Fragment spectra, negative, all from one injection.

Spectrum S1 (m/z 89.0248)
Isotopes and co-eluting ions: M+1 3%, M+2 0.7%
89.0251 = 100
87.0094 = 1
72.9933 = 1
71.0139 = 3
C3H5O3-; most likely C3H6O3 as [M-H]-. No structure assigned. RT 177 s. CE 53.
Structure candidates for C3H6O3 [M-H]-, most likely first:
- 0.12 Lactic acid, CC(O)C(=O)O
- 0.08 1,1-dihydroxypropan-2-one, CC(=O)C(O)O
- 0.06 Dihydroxyacetone, O=C(CO)CO
- 0.05 prop-2-ene-1,1,2-triol, C=C(O)C(O)O
- 0.04 3,3-dihydroxypropanal, O=CCC(O)O
- 0.65 none of these
Peaks:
- m/z 89.0251 C3H5O3- precursor
- m/z 72.9933 C2HO3- (loss of CH4)
- m/z 71.0139 C3H3O2- (loss of H2O)

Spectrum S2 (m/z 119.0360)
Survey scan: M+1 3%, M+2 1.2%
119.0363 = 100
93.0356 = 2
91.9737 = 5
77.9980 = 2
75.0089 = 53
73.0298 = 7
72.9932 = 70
Formula: undetermined. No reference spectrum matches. RT 177 s. CE 53.

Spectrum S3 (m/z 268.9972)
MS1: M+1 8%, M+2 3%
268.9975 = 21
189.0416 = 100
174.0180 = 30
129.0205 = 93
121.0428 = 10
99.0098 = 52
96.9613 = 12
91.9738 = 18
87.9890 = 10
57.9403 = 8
C7H9O9S-; most likely C7H10O9S as [M-H]-. No structure assigned. RT 178 s. CE 53.
Structure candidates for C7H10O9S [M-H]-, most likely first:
- 0.13 COC1=C(OS(=O)(=O)O)C(=O)OC1C(O)CO (in silico)
- 0.08 COC1=C(OS(=O)(=O)O)C(C(O)CO)OC1=O (in silico)
- 0.79 none of these
Peaks:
- m/z 268.9975 C7H9O9S- precursor
- m/z 189.0416 C7H9O6- (loss of SO3)
- m/z 174.0180 C6H6O6-•
- m/z 129.0205 C5H5O4- (loss of C2H4O5S)
- m/z 99.0098 C4H3O3- (loss of C3H6O6S)
- m/z 96.9613 HO4S- (loss of C7H8O5)

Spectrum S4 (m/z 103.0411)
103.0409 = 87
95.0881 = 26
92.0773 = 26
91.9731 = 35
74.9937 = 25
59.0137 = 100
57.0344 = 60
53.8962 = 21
Formula: undetermined. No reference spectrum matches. RT 180 s. CE 53.

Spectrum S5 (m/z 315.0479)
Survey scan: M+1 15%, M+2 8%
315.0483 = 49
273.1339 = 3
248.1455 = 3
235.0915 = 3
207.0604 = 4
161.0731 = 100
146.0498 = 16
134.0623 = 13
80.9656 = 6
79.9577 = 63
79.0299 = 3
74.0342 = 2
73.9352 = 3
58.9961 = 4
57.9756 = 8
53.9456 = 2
Best ion formula, uncertain: C12H15N2O4S2-. RT 180 s. CE 53.
Structure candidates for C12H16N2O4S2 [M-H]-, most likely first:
- 0.14 Cc1ccc(OS(=O)(=O)O)c(C)c1NC1=NCCCS1 (in silico)
- 0.86 none of these
Peaks:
- m/z 315.0483 C12H15N2O4S2- precursor
- m/z 161.0731 C9H9N2O- (loss of C3H6O3S2)
- m/z 146.0498 C8H6N2O-•
- m/z 134.0623 C8H8NO- (loss of C4H7NO3S2)
- m/z 80.9656 HO3S-
- m/z 57.9756 CNS-

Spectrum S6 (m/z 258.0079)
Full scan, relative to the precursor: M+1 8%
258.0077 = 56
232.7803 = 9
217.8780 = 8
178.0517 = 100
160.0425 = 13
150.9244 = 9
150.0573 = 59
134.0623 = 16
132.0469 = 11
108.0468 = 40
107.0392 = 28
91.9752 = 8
Best ion formula, uncertain: C9H8NO6S-. RT 181 s. CE 53.
Peaks:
- m/z 258.0077 C9H8NO6S- precursor
- m/z 178.0517 C9H8NO3- (loss of SO3)
- m/z 150.0573 C8H8NO2- (loss of CO4S)
- m/z 134.0623 C8H8NO- (loss of CO5S)

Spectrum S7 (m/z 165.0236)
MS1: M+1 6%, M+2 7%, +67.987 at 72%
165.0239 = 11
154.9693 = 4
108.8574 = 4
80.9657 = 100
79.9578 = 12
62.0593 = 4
Likely inorganic or metal-containing ion. RT 184 s. CE 53.

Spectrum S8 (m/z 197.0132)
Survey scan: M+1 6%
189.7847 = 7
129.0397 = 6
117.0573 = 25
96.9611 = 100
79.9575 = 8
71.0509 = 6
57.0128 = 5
Likely inorganic or metal-containing ion. RT 184 s. CE 53.

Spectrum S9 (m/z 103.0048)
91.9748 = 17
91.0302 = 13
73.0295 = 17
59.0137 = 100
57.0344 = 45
Formula: undetermined. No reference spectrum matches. The spectrum may be mixed. RT 187 s. CE 53.

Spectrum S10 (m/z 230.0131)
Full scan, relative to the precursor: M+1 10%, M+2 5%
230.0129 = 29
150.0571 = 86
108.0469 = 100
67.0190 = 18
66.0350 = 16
Ion formula C8H8NO5S-; adduct and structure open. Likely class: Organic sulfuric acids and derivatives. RT 188 s. CE 53.
Peaks:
- m/z 230.0129 C8H8NO5S- precursor
- m/z 150.0571 C8H8NO2- (loss of SO3)
- m/z 67.0190 C4H3O- (loss of C4H5NO4S)
- m/z 66.0350 C4H4N- (loss of C4H4O5S)

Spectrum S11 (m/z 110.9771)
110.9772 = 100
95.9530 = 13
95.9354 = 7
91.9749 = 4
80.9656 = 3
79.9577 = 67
Likely inorganic or metal-containing ion. RT 190 s. CE 53.

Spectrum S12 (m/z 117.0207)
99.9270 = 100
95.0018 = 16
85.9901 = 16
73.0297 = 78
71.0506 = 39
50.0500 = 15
Formula: undetermined. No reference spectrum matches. The spectrum may be mixed. RT 191 s. CE 53.

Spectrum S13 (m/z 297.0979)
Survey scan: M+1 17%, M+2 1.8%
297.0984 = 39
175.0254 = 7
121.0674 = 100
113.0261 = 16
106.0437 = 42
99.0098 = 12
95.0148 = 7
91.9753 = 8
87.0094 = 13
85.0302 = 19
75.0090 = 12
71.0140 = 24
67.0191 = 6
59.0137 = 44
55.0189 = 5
C14H17O7-; most likely C14H18O7 as [M-H]-. No structure assigned. RT 194 s. CE 53.

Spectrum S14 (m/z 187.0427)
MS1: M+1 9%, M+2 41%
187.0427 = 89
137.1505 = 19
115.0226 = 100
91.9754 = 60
Best ion formula, uncertain: C8H11O3S-. This scan alone may not settle the call. RT 194 s. CE 53.
Peaks:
- m/z 187.0427 C8H11O3S- precursor
- m/z 115.0226 C5H7OS- (loss of C3H4O2)

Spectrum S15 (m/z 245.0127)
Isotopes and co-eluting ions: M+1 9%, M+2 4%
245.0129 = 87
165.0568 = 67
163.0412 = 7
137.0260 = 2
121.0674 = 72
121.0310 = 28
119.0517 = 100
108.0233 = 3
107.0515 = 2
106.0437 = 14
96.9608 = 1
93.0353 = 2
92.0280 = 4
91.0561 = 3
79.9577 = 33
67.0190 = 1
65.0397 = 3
Best ion formula, uncertain: C9H9O6S-. This scan alone may not settle the call. RT 196 s. CE 53.

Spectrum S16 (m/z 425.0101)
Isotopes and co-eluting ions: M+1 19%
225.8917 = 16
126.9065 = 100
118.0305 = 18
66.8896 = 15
Likely inorganic or metal-containing ion. RT 197 s. CE 53.

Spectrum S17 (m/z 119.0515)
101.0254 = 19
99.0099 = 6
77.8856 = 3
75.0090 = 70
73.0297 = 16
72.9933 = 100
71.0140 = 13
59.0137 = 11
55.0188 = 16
Formula: undetermined. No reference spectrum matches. The spectrum may be mixed. RT 197 s. CE 53.

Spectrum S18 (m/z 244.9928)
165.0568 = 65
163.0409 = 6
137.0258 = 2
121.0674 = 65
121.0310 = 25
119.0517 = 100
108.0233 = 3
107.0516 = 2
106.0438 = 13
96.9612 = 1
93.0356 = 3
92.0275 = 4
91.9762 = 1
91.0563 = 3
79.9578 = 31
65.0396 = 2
Best ion formula, uncertain: C9H7O6S-. What was isolated is the M+2 isotope of that ion. The spectrum may be mixed. RT 197 s. CE 53.

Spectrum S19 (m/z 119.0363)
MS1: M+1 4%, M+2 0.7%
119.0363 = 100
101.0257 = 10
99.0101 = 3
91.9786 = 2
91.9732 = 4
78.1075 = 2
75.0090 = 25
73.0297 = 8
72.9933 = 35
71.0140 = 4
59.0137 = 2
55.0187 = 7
Neutral losses: H2O to 101.0257. Formula: undetermined. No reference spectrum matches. RT 200 s. CE 53.

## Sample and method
Source: Rattus norvegicus
Acquired on: Thermo Q Exactive Orbitrap
This injection: time: 3 weeks treatment; health: control (group housed); treatment: vehicle (saline); material: serum; chromatography: HILIC; SeQuant ZIC-HILIC (150 x 2.1mm,5um); group: Control
Title: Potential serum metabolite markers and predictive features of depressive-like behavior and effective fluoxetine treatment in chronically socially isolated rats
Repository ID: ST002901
